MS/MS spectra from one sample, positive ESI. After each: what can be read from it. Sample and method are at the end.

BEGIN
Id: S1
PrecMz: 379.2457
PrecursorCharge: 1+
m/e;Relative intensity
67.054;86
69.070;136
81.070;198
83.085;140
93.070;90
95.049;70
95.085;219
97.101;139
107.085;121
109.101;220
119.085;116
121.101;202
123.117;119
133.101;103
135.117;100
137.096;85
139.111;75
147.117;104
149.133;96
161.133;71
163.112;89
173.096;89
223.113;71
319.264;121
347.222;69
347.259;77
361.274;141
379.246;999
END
Likely formula C20H36O5 ([M+Na]+, ion C20H36NaO5+). This ion alone may not settle the call. (p = 0.86). Retention time: 10.8 min.
Peak assignments: 67.054 C5H7+ | 69.070 C5H9+ | 81.070 C6H9+ | 83.085 C6H11+ | 93.070 C7H9+ | 95.049 C6H7O+ | 95.085 C7H11+ | 97.101 C7H13+ | 107.085 C8H11+ | 109.101 C8H13+ | 119.085 C9H11+ | 121.101 C9H13+ | 123.117 C9H15+ | 133.101 C10H13+ | 135.117 C10H15+ | 137.096 C9H13O+ | 139.111 C9H15O+ | 147.117 C11H15+ | 149.133 C11H17+ | 161.133 C12H17+ | 163.112 C11H15O+ | 173.096 C12H13O+ | 379.246 C20H36NaO5+ precursor

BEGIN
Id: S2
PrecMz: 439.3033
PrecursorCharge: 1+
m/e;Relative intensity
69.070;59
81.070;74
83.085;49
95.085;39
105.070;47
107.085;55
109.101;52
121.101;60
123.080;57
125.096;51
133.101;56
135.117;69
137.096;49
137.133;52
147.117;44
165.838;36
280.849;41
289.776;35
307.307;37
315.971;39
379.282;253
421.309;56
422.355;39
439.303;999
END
Losses from the precursor: C2H4O2 to 379.282. Low-mass fragments fit 147.117 C11H15+, 137.133 C10H17+, 137.096 C9H13O+, 135.117 C10H15+, 133.101 C10H13+, 125.096 C8H13O+, 123.080 C8H11O+, 121.101 C9H13+, 109.101 C8H13+, 107.085 C8H11+, 105.070 C8H9+, 95.085 C7H11+, 83.085 C6H11+, 81.070 C6H9+, 69.070 C5H9+. Tentative formulas, best first: C23H44NaO6+, score 0.09. Retention time: 10.9 min.

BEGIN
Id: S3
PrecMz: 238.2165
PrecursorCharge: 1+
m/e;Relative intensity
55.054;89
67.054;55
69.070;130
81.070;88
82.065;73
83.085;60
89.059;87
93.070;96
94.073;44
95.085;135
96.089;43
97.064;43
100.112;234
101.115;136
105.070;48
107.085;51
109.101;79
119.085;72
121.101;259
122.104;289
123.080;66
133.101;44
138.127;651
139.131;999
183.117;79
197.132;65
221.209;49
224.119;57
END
Best ion formula, uncertain: C15H28NO+. Some main peaks are unassigned, so the spectrum may be mixed. Retention time: 10.7 min.

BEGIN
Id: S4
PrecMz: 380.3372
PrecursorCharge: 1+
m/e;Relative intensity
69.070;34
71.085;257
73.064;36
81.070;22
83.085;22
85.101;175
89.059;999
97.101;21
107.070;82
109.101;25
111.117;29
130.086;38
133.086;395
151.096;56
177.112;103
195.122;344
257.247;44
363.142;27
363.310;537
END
Likely 3,6,9,12-Tetraoxatetracosan-1-ol, CCCCCCCCCCCCOCCOCCOCCOCCO or a close isomer (C20H42O5, [M+NH4]+). Class: Organooxygen compounds. (p = 0.81). Retention time: 10.9 min.
Peak assignments: 71.085 C5H11+ | 85.101 C6H13+ | 107.070 C4H11O3+ | 151.096 C6H15O4+ | 195.122 C8H19O5+ | 363.310 C20H43O5+ loss of NH3
Ranked candidates for C20H42O5 [M+NH4]+: 3,6,9,12-Tetraoxatetracosan-1-ol, CCCCCCCCCCCCOCCOCCOCCOCCO: 0.81 | 2-[2-[2-[2-(3-methylundecoxy)ethoxy]ethoxy]ethoxy]ethanol, CCCCCCCCC(C)CCOCCOCCOCCOCCO: 0.06 | other: 0.13

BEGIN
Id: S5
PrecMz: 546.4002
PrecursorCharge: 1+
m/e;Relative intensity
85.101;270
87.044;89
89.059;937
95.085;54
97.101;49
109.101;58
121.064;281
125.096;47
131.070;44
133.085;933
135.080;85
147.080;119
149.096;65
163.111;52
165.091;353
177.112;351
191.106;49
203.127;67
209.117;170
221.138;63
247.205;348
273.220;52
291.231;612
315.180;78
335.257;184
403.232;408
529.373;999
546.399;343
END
[M+NH4]+ of C29H52O8; a weak lead is CCCCCCCCCc1ccc(OCCOCCOCCOCCOCCOCCOCCO)cc1 or something close to it. Class: Benzene and substituted derivatives. (p = 0.52). Retention time: 10.6 min.
Peak assignments: 85.101 C6H13+ | 87.044 C4H7O2+ | 95.085 C7H11+ | 97.101 C7H13+ | 109.101 C8H13+ | 121.064 C8H9O+ | 125.096 C8H13O+ | 131.070 C6H11O3+ | 135.080 C9H11O+ | 147.080 C10H11O+ | 149.096 C10H13O+ | 163.111 C11H15O+ | 165.091 C10H13O2+ | 191.106 C12H15O2+ | 203.127 C10H19O4+ | 209.117 C12H17O3+ | 247.205 C17H27O+ | 273.220 C19H29O+ | 291.231 C19H31O2+ | 315.180 C16H27O6+ | 403.232 C20H35O8+ | 529.373 C29H53O8+ loss of NH3 | 546.399 C29H56NO8+ precursor
Ranked candidates for C29H52O8 [M+NH4]+: CCCCCCCCCc1ccc(OCCOCCOCCOCCOCCOCCOCCO)cc1: 0.22 | CCCCCCC(C)(C)c1ccc(OCCOCCOCCOCCOCCOCCOCCO)cc1: 0.18 | other: 0.60

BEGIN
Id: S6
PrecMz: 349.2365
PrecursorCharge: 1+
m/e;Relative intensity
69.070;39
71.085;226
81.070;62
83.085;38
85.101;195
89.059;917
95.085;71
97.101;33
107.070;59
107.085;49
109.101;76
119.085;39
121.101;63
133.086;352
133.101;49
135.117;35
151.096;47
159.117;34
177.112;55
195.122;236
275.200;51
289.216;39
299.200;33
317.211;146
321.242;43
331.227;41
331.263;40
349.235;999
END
Likely formula C21H32O4 ([M+H]+, ion C21H33O4+). (p = 0.84). Retention time: 10.5 min.
Peak assignments: 69.070 C5H9+ | 71.085 C5H11+ | 81.070 C6H9+ | 83.085 C6H11+ | 85.101 C6H13+ | 95.085 C7H11+ | 107.070 C4H11O3+ | 107.085 C8H11+ | 109.101 C8H13+ | 119.085 C9H11+ | 121.101 C9H13+ | 133.101 C10H13+ | 151.096 C6H15O4+ | 275.200 C18H27O2+ loss of C3H6O2 | 289.216 C19H29O2+ loss of C2H4O2 | 317.211 C20H29O3+ loss of CH4O | 321.242 C20H33O3+ loss of CO | 331.227 C21H31O3+ loss of H2O | 349.235 C21H33O4+ precursor

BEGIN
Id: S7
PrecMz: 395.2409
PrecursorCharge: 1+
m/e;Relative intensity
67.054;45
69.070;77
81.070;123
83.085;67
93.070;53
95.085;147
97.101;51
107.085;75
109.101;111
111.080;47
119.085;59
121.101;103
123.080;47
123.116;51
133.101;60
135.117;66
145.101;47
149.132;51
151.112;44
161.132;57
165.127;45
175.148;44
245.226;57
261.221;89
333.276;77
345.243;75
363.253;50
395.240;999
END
Best ion formula, uncertain: C20H36NaO6+. This ion alone may not settle the call. (p = 0.88). Retention time: 10.6 min.
Peak assignments: 67.054 C5H7+ | 69.070 C5H9+ | 81.070 C6H9+ | 83.085 C6H11+ | 93.070 C7H9+ | 95.085 C7H11+ | 97.101 C7H13+ | 107.085 C8H11+ | 109.101 C8H13+ | 111.080 C7H11O+ | 119.085 C9H11+ | 121.101 C9H13+ | 123.080 C8H11O+ | 123.116 C9H15+ | 133.101 C10H13+ | 135.117 C10H15+ | 145.101 C11H13+ | 149.132 C11H17+ | 151.112 C10H15O+ | 161.132 C12H17+ | 165.127 C11H17O+ | 175.148 C13H19+ | 245.226 C18H29+ | 261.221 C18H29O+ | 395.240 C20H36NaO6+ precursor

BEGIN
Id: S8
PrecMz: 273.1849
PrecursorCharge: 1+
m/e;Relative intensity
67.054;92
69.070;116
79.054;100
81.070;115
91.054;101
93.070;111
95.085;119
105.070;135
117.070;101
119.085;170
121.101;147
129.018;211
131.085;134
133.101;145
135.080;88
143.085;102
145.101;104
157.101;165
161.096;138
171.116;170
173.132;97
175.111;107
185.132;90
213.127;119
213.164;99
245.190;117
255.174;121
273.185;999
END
Ion formula C18H25O2+; adduct and structure open. (p = 1.00). Retention time: 10.7 min.
Peak assignments: 67.054 C5H7+ | 69.070 C5H9+ | 79.054 C6H7+ | 81.070 C6H9+ | 91.054 C7H7+ | 93.070 C7H9+ | 95.085 C7H11+ | 105.070 C8H9+ | 117.070 C9H9+ | 119.085 C9H11+ | 121.101 C9H13+ | 131.085 C10H11+ | 133.101 C10H13+ | 135.080 C9H11O+ | 143.085 C11H11+ | 145.101 C11H13+ | 157.101 C12H13+ | 161.096 C11H13O+ | 171.116 C13H15+ | 173.132 C13H17+ | 175.111 C12H15O+ loss of C6H10O | 185.132 C14H17+ loss of C4H8O2 | 213.127 C15H17O+ loss of C3H8O | 213.164 C16H21+ loss of C2H4O2 | 245.190 C17H25O+ loss of CO | 255.174 C18H23O+ loss of H2O | 273.185 C18H25O2+ precursor

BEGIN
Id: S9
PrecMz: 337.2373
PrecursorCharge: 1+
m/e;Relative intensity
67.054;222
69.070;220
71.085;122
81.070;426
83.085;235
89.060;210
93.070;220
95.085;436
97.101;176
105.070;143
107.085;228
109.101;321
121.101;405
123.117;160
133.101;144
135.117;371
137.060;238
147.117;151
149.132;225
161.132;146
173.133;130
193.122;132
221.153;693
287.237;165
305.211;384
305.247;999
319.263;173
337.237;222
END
Likely formula C20H32O4 ([M+H]+, ion C20H33O4+). (p = 0.75). Retention time: 10.9 min.
Peak assignments: 67.054 C5H7+ | 69.070 C5H9+ | 71.085 C5H11+ | 81.070 C6H9+ | 83.085 C6H11+ | 93.070 C7H9+ | 95.085 C7H11+ | 97.101 C7H13+ | 105.070 C8H9+ | 107.085 C8H11+ | 109.101 C8H13+ | 121.101 C9H13+ | 123.117 C9H15+ | 133.101 C10H13+ | 135.117 C10H15+ | 137.060 C8H9O2+ | 147.117 C11H15+ | 149.132 C11H17+ | 161.132 C12H17+ | 173.133 C13H17+ | 193.122 C12H17O2+ | 221.153 C14H21O2+ | 305.211 C19H29O3+ loss of CH4O | 337.237 C20H33O4+ precursor

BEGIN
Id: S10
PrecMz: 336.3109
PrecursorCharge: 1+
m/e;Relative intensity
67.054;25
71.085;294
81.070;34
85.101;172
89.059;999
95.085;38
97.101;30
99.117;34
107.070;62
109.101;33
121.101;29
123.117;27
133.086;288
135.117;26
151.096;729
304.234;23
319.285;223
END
Likely Triethylene Glycol Monododecyl Ether, CCCCCCCCCCCCOCCOCCOCCO or a close isomer (C18H38O4, [M+NH4]+). Class: Organooxygen compounds. (p = 0.71). Retention time: 10.9 min.
Peak assignments: 71.085 C5H11+ | 85.101 C6H13+ | 107.070 C4H11O3+ | 151.096 C6H15O4+ | 319.285 C18H39O4+ loss of NH3
Ranked candidates for C18H38O4 [M+NH4]+: Triethylene Glycol Monododecyl Ether, CCCCCCCCCCCCOCCOCCOCCO: 0.71 | 2-[2-[2-(10-methylundecoxy)ethoxy]ethoxy]ethanol, CC(C)CCCCCCCCCOCCOCCOCCO: 0.06 | 2-[2-[2-(3-methylundecoxy)ethoxy]ethoxy]ethanol, CCCCCCCCC(C)CCOCCOCCOCCO: 0.05 | 2-[2-[2-(9-methylundecoxy)ethoxy]ethoxy]ethanol, CCC(C)CCCCCCCCOCCOCCOCCO: 0.04 | 2-[2-[2-(5-methylundecoxy)ethoxy]ethoxy]ethanol, CCCCCCC(C)CCCCOCCOCCOCCO: 0.03 | other: 0.11

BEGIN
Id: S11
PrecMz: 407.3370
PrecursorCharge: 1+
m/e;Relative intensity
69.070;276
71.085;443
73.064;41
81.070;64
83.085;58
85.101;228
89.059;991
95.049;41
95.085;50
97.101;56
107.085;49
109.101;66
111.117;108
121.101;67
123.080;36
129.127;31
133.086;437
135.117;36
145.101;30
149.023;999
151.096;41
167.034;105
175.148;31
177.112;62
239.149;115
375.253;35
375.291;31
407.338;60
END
Ion formula C22H47O6+; adduct and structure open. Class: Organooxygen compounds. (p = 0.99). Retention time: 10.9 min.
Peak assignments: 69.070 C5H9+ | 71.085 C5H11+ | 73.064 C4H9O+ | 81.070 C6H9+ | 83.085 C6H11+ | 85.101 C6H13+ | 95.049 C6H7O+ | 95.085 C7H11+ | 97.101 C7H13+ | 107.085 C8H11+ | 109.101 C8H13+ | 111.117 C8H15+ | 121.101 C9H13+ | 151.096 C6H15O4+ | 239.149 C10H23O6+ | 407.338 C22H47O6+ precursor

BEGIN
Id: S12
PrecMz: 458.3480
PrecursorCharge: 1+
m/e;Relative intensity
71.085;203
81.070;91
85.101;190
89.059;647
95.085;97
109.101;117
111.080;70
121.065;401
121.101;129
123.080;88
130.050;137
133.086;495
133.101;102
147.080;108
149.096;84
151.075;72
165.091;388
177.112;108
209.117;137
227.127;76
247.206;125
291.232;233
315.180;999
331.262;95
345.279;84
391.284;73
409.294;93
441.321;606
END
[M+NH4]+ of C25H44O6; a weak lead is CCCCCCCCCc1ccc(OCCOCCOCCOCCOCCO)cc1 or something close to it. Class: Benzene and substituted derivatives. (p = 0.51). Retention time: 10.6 min.
Peak assignments: 71.085 C5H11+ | 81.070 C6H9+ | 85.101 C6H13+ | 95.085 C7H11+ | 109.101 C8H13+ | 111.080 C7H11O+ | 121.065 C8H9O+ | 121.101 C9H13+ | 123.080 C8H11O+ | 133.101 C10H13+ | 147.080 C10H11O+ | 149.096 C10H13O+ | 151.075 C9H11O2+ | 165.091 C10H13O2+ | 209.117 C12H17O3+ | 227.127 C12H19O4+ | 247.206 C17H27O+ | 315.180 C16H27O6+ | 331.262 C22H35O2+ | 345.279 C23H37O2+ | 391.284 C24H39O4+ loss of CH9NO2 | 409.294 C24H41O5+ loss of CH7NO | 441.321 C25H45O6+ loss of NH3
Ranked candidates for C25H44O6 [M+NH4]+: CCCCCCC(C)(C)c1ccc(OCCOCCOCCOCCOCCO)cc1: 0.28 | CCCCCCCCCc1ccc(OCCOCCOCCOCCOCCO)cc1: 0.14 | other: 0.58

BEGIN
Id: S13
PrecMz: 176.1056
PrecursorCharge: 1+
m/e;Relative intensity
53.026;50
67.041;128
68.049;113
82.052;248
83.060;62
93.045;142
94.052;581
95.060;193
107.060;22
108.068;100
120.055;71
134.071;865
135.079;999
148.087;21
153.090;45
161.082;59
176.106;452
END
Low-mass fragments fit 161.082 C8H9N4+, 134.071 C7H8N3+, 120.055 C6H6N3+, 68.049 C4H6N+. Retention time: 10.8 min.

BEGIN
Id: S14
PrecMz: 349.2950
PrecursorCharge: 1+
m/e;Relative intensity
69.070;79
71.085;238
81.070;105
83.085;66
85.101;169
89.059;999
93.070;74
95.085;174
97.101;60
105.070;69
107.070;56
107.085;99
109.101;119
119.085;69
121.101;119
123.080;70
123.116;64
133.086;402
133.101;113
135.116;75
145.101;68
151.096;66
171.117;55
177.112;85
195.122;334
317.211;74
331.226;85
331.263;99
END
[M+H]+ of C19H40O5; a weak lead is 2-[2-[2-(2-undecoxyethoxy)ethoxy]ethoxy]ethanol, CCCCCCCCCCCOCCOCCOCCOCCO or something close to it. Class: Organooxygen compounds. (p = 0.52). Retention time: 10.5 min.
Peak assignments: 69.070 C5H9+ | 71.085 C5H11+ | 81.070 C6H9+ | 83.085 C6H11+ | 85.101 C6H13+ | 93.070 C7H9+ | 95.085 C7H11+ | 97.101 C7H13+ | 105.070 C8H9+ | 107.070 C4H11O3+ | 107.085 C8H11+ | 109.101 C8H13+ | 119.085 C9H11+ | 121.101 C9H13+ | 123.080 C8H11O+ | 123.116 C9H15+ | 133.101 C10H13+ | 135.116 C10H15+ | 145.101 C11H13+ | 151.096 C6H15O4+ | 195.122 C8H19O5+
Ranked candidates for C19H40O5 [M+H]+: 2-[2-[2-(2-undecoxyethoxy)ethoxy]ethoxy]ethanol, CCCCCCCCCCCOCCOCCOCCOCCO: 0.52 | 2-[2-[2-[2-(3-methyldecoxy)ethoxy]ethoxy]ethoxy]ethanol, CCCCCCCC(C)CCOCCOCCOCCOCCO: 0.05 | other: 0.43

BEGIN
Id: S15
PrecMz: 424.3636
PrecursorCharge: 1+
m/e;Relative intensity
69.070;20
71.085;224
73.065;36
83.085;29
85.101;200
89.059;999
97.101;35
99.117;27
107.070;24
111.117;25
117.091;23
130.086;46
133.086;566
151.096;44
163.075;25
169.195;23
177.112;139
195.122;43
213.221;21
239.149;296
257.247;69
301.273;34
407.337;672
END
Likely Laureth-5, CCCCCCCCCCCCOCCOCCOCCOCCOCCO or a close isomer (C22H46O6, [M+NH4]+). Class: Organooxygen compounds. (p = 0.81). Retention time: 10.9 min.
Peak assignments: 71.085 C5H11+ | 85.101 C6H13+ | 151.096 C6H15O4+ | 195.122 C8H19O5+ | 239.149 C10H23O6+ | 407.337 C22H47O6+ loss of NH3
Ranked candidates for C22H46O6 [M+NH4]+: Laureth-5, CCCCCCCCCCCCOCCOCCOCCOCCOCCO: 0.81 | other: 0.19

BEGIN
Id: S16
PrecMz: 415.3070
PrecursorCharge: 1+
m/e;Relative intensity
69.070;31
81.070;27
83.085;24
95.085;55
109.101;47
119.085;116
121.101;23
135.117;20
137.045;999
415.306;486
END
Tentative formulas, best first: C24H39N4O2+, score 0.55. The first would be C24H38N4O2 as [M+H]+. If C24H39N4O2+: peaks explained: 137.045 C5H5N4O+, 119.085 C9H11+, 109.101 C8H13+, 95.085 C7H11+. Retention time: 10.5 min.

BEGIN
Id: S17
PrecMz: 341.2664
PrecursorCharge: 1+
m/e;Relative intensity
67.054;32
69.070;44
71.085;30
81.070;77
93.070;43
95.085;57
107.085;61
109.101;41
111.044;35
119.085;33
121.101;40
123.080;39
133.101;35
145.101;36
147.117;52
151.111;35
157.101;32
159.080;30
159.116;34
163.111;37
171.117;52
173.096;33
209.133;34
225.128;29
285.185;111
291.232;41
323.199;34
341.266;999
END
Ion formula C18H38NaO4+; adduct and structure open. Class: Organooxygen compounds. This ion alone may not settle the call. (p = 0.98). Retention time: 10.9 min.
Peak assignments: 67.054 C5H7+ | 69.070 C5H9+ | 71.085 C5H11+ | 81.070 C6H9+ | 93.070 C7H9+ | 95.085 C7H11+ | 107.085 C8H11+ | 109.101 C8H13+ | 119.085 C9H11+ | 121.101 C9H13+ | 123.080 C8H11O+ | 133.101 C10H13+ | 147.117 C11H15+ | 151.111 C10H15O+ | 341.266 C18H38NaO4+ precursor

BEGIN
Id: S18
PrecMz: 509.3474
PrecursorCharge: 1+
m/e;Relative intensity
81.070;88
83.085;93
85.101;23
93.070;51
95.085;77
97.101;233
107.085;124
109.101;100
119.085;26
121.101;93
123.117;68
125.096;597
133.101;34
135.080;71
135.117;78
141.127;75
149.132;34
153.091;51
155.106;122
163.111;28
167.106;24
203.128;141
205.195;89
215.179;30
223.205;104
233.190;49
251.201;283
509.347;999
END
Best ion formula, uncertain: C29H49O7+. (p = 0.61). Retention time: 10.7 min.
Peak assignments: 81.070 C6H9+ | 83.085 C6H11+ | 93.070 C7H9+ | 95.085 C7H11+ | 97.101 C7H13+ | 107.085 C8H11+ | 109.101 C8H13+ | 119.085 C9H11+ | 121.101 C9H13+ | 123.117 C9H15+ | 125.096 C8H13O+ | 133.101 C10H13+ | 135.080 C9H11O+ | 135.117 C10H15+ | 141.127 C9H17O+ | 149.132 C11H17+ | 153.091 C9H13O2+ | 155.106 C9H15O2+ | 163.111 C11H15O+ | 203.128 C10H19O4+ | 205.195 C15H25+ | 215.179 C16H23+ | 223.205 C15H27O+ | 233.190 C16H25O+ | 251.201 C16H27O2+ | 509.347 C29H49O7+ precursor

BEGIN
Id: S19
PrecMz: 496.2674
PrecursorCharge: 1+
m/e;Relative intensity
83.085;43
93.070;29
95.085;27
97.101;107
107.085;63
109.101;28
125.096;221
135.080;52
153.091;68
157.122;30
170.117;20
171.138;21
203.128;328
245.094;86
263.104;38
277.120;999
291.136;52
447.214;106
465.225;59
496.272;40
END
Likely formula C23H39ClO8 ([M+NH4]+, ion C23H43ClNO8+). Class: Carboxylic acids and derivatives. (p = 0.77). Retention time: 10.5 min.
Peak assignments: 83.085 C6H11+ | 97.101 C7H13+ | 107.085 C8H11+ | 125.096 C8H13O+ | 135.080 C9H11O+ | 153.091 C9H13O2+ | 203.128 C10H19O4+ | 245.094 C12H18ClO3+ | 277.120 C13H22ClO4+ | 291.136 C14H24ClO4+ | 447.214 C22H36ClO7+ loss of CH7NO | 465.225 C22H38ClO8+ loss of CH5N | 496.272 C23H43ClNO8+ precursor

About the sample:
Mass spectrometer: Orbitrap Fusion Lumos
Study design: Interlaboratory comparison of LC-MS analysis of marine dissolved organic matter and algal (Synechococcus) extracts. Samples are algal extract (A), marine DOM matrix (M) and mixtures of the two at different ratios, run in replicates alongside blanks and a QC mix.
Method: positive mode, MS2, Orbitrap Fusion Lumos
Material: algal extract mixed with marine dissolved organic matter
Title: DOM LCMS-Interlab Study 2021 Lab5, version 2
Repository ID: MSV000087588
